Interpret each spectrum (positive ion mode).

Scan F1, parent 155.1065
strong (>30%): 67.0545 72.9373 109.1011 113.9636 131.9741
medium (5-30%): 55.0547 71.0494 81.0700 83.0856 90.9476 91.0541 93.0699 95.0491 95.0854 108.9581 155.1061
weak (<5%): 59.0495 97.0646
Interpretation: Likely formula C9H14O2 ([M+H]+, ion C9H15O2+). (p = 0.90). It comes off at 344 s.
Fragment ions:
55.0547: C4H7+ loss of C5H8O2
59.0495: C3H7O+ loss of C6H8O
67.0545: C5H7+ loss of C4H8O2
71.0494: C4H7O+ loss of C5H8O
81.0700: C6H9+ loss of C3H6O2
83.0856: C6H11+ loss of C3H4O2
91.0541: C7H7+ loss of C2H8O2
93.0699: C7H9+ loss of C2H6O2
95.0491: C6H7O+ loss of C3H8O
95.0854: C7H11+ loss of C2H4O2
97.0646: C6H9O+ loss of C3H6O
109.1011: C8H13+ loss of CH2O2
155.1061: C9H15O2+ (precursor)

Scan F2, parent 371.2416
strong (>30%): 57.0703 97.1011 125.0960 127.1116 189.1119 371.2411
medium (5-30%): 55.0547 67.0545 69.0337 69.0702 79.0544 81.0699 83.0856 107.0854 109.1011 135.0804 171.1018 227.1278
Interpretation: Tentative composition C20H35O6+. (p = 0.88). It comes off at 355 s.
Fragment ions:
55.0547: C4H7+
57.0703: C4H9+
67.0545: C5H7+
69.0337: C4H5O+
69.0702: C5H9+
79.0544: C6H7+
81.0699: C6H9+
83.0856: C6H11+
97.1011: C7H13+
107.0854: C8H11+
109.1011: C8H13+
125.0960: C8H13O+
127.1116: C8H15O+
135.0804: C9H11O+
171.1018: C9H15O3+
189.1119: C9H17O4+ loss of C11H18O2
227.1278: C12H19O4+ loss of C8H16O2
371.2411: C20H35O6+ (precursor)

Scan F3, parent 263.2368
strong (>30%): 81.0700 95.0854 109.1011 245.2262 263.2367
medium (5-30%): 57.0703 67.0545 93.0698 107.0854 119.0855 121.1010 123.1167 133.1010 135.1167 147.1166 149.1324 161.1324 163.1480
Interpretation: Ion formula C18H31O+; adduct and structure open. Class: Fatty Acyls. (p = 1.00). It comes off at 359 s.
Fragment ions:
57.0703: C4H9+
67.0545: C5H7+ loss of C13H24O
81.0700: C6H9+ loss of C12H22O
93.0698: C7H9+ loss of C11H22O
95.0854: C7H11+ loss of C11H20O
107.0854: C8H11+ loss of C10H20O
109.1011: C8H13+ loss of C10H18O
119.0855: C9H11+ loss of C9H20O
121.1010: C9H13+ loss of C9H18O
123.1167: C9H15+ loss of C9H16O
133.1010: C10H13+ loss of C8H18O
135.1167: C10H15+ loss of C8H16O
147.1166: C11H15+ loss of C7H16O
149.1324: C11H17+ loss of C7H14O
161.1324: C12H17+ loss of C6H14O
163.1480: C12H19+ loss of C6H12O
245.2262: C18H29+ loss of H2O
263.2367: C18H31O+ (precursor)

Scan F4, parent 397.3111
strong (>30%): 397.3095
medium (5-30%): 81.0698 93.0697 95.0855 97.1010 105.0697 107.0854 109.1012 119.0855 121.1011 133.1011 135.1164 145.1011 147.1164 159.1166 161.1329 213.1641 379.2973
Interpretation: Low-mass fragments fit 159.1166 C12H15+, 147.1164 C11H15+, 145.1011 C11H13+, 135.1164 C10H15+, 133.1011 C10H13+, 121.1011 C9H13+, 119.0855 C9H11+, 109.1012 C8H13+, 107.0854 C8H11+, 105.0697 C8H9+, 97.1010 C7H13+, 95.0855 C7H11+, 93.0697 C7H9+, 81.0698 C6H9+. It comes off at 353 s.

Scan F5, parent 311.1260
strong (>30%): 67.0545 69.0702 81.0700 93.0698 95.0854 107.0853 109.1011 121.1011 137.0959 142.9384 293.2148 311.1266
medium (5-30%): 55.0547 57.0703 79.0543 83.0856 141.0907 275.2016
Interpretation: Low-mass fragments fit 141.0907 C8H13O2+, 137.0959 C9H13O+, 121.1011 C9H13+, 109.1011 C8H13+, 107.0853 C8H11+, 95.0854 C7H11+, 93.0698 C7H9+, 83.0856 C6H11+, 81.0700 C6H9+, 79.0543 C6H7+, 69.0702 C5H9+, 67.0545 C5H7+, 57.0703 C4H9+. It comes off at 342 s.

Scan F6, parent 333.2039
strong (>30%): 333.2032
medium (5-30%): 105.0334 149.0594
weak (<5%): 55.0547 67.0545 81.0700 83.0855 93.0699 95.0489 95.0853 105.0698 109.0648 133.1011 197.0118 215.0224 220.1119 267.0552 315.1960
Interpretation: Tentative composition C18H30NaO4+. This ion alone may not settle the call. (p = 0.81). It comes off at 346 s.
Fragment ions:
55.0547: C4H7+
67.0545: C5H7+
81.0700: C6H9+
83.0855: C6H11+
93.0699: C7H9+
95.0489: C6H7O+
95.0853: C7H11+
105.0334: C7H5O+
105.0698: C8H9+
109.0648: C7H9O+
133.1011: C10H13+
149.0594: C9H9O2+ loss of C9H21NaO2
333.2032: C18H30NaO4+ (precursor)

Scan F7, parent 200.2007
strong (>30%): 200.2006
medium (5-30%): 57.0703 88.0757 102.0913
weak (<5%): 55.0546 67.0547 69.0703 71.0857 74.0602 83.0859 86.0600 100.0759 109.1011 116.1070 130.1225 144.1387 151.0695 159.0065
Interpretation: [M+H]+ of C12H25NO; probably Dodecanamide, CCCCCCCCCCCC(N)=O or a near isomer. (p = 0.76). It comes off at 363 s.
Ranked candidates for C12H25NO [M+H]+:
Dodecanamide, CCCCCCCCCCCC(N)=O 76%
other 24%
Fragment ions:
55.0546: C4H7+ loss of C8H19NO
57.0703: C4H9+ loss of C8H17NO
67.0547: C5H7+ loss of C7H19NO
69.0703: C5H9+ loss of C7H17NO
71.0857: C5H11+ loss of C7H15NO
74.0602: C3H8NO+ loss of C9H18
83.0859: C6H11+ loss of C6H15NO
86.0600: C4H8NO+ loss of C8H18
88.0757: C4H10NO+ loss of C8H16
100.0759: C5H10NO+ loss of C7H16
102.0913: C5H12NO+ loss of C7H14
116.1070: C6H14NO+ loss of C6H12
130.1225: C7H16NO+ loss of C5H10
200.2006: C12H26NO+ (precursor)

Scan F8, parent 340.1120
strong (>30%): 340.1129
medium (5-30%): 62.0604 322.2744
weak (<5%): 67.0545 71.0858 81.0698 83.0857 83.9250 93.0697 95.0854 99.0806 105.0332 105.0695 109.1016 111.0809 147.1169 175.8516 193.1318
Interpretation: Low-mass fragments fit 147.1169 C11H15+, 109.1016 C8H13+, 105.0695 C8H9+, 99.0806 C6H11O+, 95.0854 C7H11+, 93.0697 C7H9+, 83.0857 C6H11+, 81.0698 C6H9+, 71.0858 C5H11+, 67.0545 C5H7+, 62.0604 C2H8NO+. It comes off at 353 s.

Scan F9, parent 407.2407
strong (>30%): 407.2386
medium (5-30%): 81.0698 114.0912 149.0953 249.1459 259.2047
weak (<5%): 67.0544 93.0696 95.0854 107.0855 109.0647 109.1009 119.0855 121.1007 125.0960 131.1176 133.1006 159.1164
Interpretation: Likely formula C21H36O6 ([M+Na]+, ion C21H36NaO6+). This scan alone may not settle the call. (p = 0.75). It comes off at 343 s.
Fragment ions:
67.0544: C5H7+
81.0698: C6H9+
93.0696: C7H9+
95.0854: C7H11+
107.0855: C8H11+
109.0647: C7H9O+
109.1009: C8H13+
119.0855: C9H11+
121.1007: C9H13+
125.0960: C8H13O+
133.1006: C10H13+
149.0953: C10H13O+
159.1164: C12H15+
249.1459: C13H22NaO3+ loss of C8H14O3
259.2047: C18H27O+ loss of C3H9NaO5
407.2386: C21H36NaO6+ (precursor)

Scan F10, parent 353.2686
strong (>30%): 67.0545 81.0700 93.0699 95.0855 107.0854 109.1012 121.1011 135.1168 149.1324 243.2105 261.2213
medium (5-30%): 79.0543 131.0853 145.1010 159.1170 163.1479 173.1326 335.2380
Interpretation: Tentatively the lipid MG 18:3 (C21H36O4, [M+H]+). (p = 0.57). It comes off at 355 s.
Fragment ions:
67.0545: C5H7+
79.0543: C6H7+
81.0700: C6H9+
93.0699: C7H9+
95.0855: C7H11+
107.0854: C8H11+
109.1012: C8H13+
121.1011: C9H13+
131.0853: C10H11+
135.1168: C10H15+
145.1010: C11H13+
149.1324: C11H17+
159.1170: C12H15+ loss of C9H22O4
163.1479: C12H19+ loss of C9H18O4
173.1326: C13H17+ loss of C8H20O4
243.2105: C18H27+ loss of C3H10O4
261.2213: C18H29O+ loss of C3H8O3

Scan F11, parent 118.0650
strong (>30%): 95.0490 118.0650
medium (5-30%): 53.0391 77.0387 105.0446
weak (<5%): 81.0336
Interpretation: Tentative composition C8H8N+. It comes off at 347 s.

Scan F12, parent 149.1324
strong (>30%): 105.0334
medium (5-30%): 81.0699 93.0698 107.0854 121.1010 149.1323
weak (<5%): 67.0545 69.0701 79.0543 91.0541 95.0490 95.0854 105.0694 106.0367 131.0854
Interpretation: Ion formula C11H17+; adduct and structure open. It comes off at 340 s.

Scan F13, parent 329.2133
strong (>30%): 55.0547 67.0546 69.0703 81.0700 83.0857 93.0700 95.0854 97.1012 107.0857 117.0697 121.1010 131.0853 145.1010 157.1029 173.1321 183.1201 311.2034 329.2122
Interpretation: Tentative composition C18H33O3S+. This scan alone may not settle the call. (p = 0.84). It comes off at 350 s.
Fragment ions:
55.0547: C4H7+
67.0546: C5H7+
69.0703: C5H9+
81.0700: C6H9+
83.0857: C6H11+
93.0700: C7H9+
95.0854: C7H11+
97.1012: C7H13+
107.0857: C8H11+
117.0697: C9H9+
121.1010: C9H13+
131.0853: C10H11+ loss of C8H22O3S
145.1010: C11H13+ loss of C7H20O3S
173.1321: C13H17+ loss of C5H16O3S
183.1201: C11H19S+ loss of C7H14O3
311.2034: C18H31O2S+ loss of H2O
329.2122: C18H33O3S+ (precursor)

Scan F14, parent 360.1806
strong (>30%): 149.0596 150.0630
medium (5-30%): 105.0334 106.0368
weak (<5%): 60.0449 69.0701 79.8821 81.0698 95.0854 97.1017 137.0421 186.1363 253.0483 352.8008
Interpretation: Tentative composition C20H26NO5+. (p = 0.53). It comes off at 351 s.
Fragment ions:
105.0334: C7H5O+
149.0596: C9H9O2+

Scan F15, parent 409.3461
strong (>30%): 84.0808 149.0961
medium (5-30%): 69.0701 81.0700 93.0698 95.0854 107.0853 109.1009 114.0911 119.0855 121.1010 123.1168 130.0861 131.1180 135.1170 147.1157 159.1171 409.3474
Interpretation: Low-mass fragments fit 159.1171 C12H15+, 149.0961 C10H13O+, 135.1170 C10H15+, 131.1180 C6H15N2O+, 130.0861 C6H12NO2+, 123.1168 C9H15+, 121.1010 C9H13+, 119.0855 C9H11+, 114.0911 C6H12NO+, 109.1009 C8H13+, 107.0853 C8H11+, 95.0854 C7H11+, 93.0698 C7H9+, 84.0808 C5H10N+, 81.0700 C6H9+, 69.0701 C5H9+. It comes off at 358 s.

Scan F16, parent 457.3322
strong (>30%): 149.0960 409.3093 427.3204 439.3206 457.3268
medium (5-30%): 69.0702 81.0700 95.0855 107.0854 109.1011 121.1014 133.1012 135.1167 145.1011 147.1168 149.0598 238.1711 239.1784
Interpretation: Ion formula C29H45O4+; adduct and structure open. This scan alone may not settle the call. (p = 0.91). It comes off at 348 s.
Fragment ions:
69.0702: C5H9+
81.0700: C6H9+
95.0855: C7H11+
107.0854: C8H11+
109.1011: C8H13+
121.1014: C9H13+
133.1012: C10H13+
135.1167: C10H15+
145.1011: C11H13+
147.1168: C11H15+
149.0598: C9H9O2+
149.0960: C10H13O+
238.1711: C18H22+•
239.1784: C18H23+
409.3093: C28H41O2+ loss of CH4O2
427.3204: C28H43O3+ loss of CH2O
439.3206: C29H43O3+ loss of H2O
457.3268: C29H45O4+ (precursor)

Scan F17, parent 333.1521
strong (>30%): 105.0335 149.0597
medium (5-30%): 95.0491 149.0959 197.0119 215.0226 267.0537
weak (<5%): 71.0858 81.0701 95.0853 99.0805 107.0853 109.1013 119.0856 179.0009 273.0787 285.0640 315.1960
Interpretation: Low-mass fragments fit 149.0959 C10H13O+, 95.0491 C6H7O+. Ranked ion formulas (unconfirmed): C19H25O3S+ (score 0.12, explains 69%). It comes off at 351 s.

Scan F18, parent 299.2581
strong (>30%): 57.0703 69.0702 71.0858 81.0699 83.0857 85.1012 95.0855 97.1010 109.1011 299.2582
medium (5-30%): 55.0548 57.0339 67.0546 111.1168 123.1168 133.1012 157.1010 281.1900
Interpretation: Likely the lipid MG 15:0 (C18H36O4, [M+H-H2O]+). (p = 0.77). It comes off at 345 s.
Fragment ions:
55.0548: C4H7+
57.0339: C3H5O+
57.0703: C4H9+
67.0546: C5H7+
69.0702: C5H9+
71.0858: C5H11+
81.0699: C6H9+
83.0857: C6H11+
85.1012: C6H13+
95.0855: C7H11+
97.1010: C7H13+
109.1011: C8H13+ loss of C10H22O3
111.1168: C8H15+ loss of C10H20O3
123.1168: C9H15+ loss of C9H20O3
133.1012: C10H13+ loss of C8H22O3
299.2582: C18H35O3+ (precursor)

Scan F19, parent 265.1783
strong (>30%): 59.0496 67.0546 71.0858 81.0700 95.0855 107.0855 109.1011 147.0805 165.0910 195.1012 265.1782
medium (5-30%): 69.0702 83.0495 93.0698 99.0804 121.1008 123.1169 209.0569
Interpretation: Low-mass fragments fit 165.0910 C10H13O2+, 123.1169 C9H15+, 121.1008 C9H13+, 109.1011 C8H13+, 107.0855 C8H11+, 99.0804 C6H11O+, 95.0855 C7H11+, 93.0698 C7H9+, 83.0495 C5H7O+, 81.0700 C6H9+, 71.0858 C5H11+, 69.0702 C5H9+, 67.0546 C5H7+. It comes off at 362 s.

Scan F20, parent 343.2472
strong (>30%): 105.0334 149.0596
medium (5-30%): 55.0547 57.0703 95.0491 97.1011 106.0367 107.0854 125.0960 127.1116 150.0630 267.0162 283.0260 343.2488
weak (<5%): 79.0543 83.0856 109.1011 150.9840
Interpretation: Tentative composition C19H35O5+. It comes off at 349 s.
Fragment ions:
55.0547: C4H7+
57.0703: C4H9+
79.0543: C6H7+
83.0856: C6H11+
95.0491: C6H7O+
97.1011: C7H13+
105.0334: C7H5O+
107.0854: C8H11+
125.0960: C8H13O+
127.1116: C8H15O+
149.0596: C9H9O2+ loss of C10H26O3
343.2488: C19H35O5+ (precursor)

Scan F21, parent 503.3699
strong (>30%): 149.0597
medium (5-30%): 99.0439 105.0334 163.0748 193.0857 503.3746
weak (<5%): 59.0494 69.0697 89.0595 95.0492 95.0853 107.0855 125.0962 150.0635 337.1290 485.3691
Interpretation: Low-mass fragments fit 99.0439 C5H7O2+. Ranked ion formulas (unconfirmed): C26H51N2O7+ (score 0.17, explains 92%); C29H52NaO5+ (score 0.09, explains 88%). It comes off at 357 s.

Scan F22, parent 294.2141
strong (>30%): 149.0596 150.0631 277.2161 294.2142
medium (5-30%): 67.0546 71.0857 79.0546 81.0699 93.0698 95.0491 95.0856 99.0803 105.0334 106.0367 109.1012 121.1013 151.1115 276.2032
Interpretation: Tentative composition C18H29O3+. The selected precursor is its M+1 isotope peak. (p = 0.85). It comes off at 358 s.

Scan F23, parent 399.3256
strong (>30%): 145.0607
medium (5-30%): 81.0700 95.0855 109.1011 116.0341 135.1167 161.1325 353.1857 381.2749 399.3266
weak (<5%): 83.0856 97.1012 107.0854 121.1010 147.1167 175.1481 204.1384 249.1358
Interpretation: Ion formula C27H43O2+; adduct and structure open. Much of the strong signal is not assigned to this ion. It comes off at 365 s.

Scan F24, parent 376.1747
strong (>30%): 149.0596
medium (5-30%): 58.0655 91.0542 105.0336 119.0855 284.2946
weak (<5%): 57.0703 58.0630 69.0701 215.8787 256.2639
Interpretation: Tentatively Triethylene glycol dibenzoate, O=C(OCCOCCOCCOC(=O)c1ccccc1)c1ccccc1 or a related isomer (C20H22O6, [M+NH4]+). (p = 0.65). It comes off at 354 s.
Ranked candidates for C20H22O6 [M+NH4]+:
Triethylene glycol dibenzoate, O=C(OCCOCCOCCOC(=O)c1ccccc1)c1ccccc1 41%
other 59%
Fragment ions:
91.0542: C7H7+
105.0336: C7H5O+
119.0855: C9H11+
149.0596: C9H9O2+

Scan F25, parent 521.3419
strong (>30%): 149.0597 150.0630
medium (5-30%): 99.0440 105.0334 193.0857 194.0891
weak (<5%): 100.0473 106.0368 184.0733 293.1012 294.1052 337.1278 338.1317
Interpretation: Ion formula C26H51NO7P+; adduct and structure open. The selected precursor is its M+1 isotope peak. (p = 0.90). It comes off at 360 s.

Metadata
Source given for the study: environmental samples
Mass spectrometer: Q Exactive
Method: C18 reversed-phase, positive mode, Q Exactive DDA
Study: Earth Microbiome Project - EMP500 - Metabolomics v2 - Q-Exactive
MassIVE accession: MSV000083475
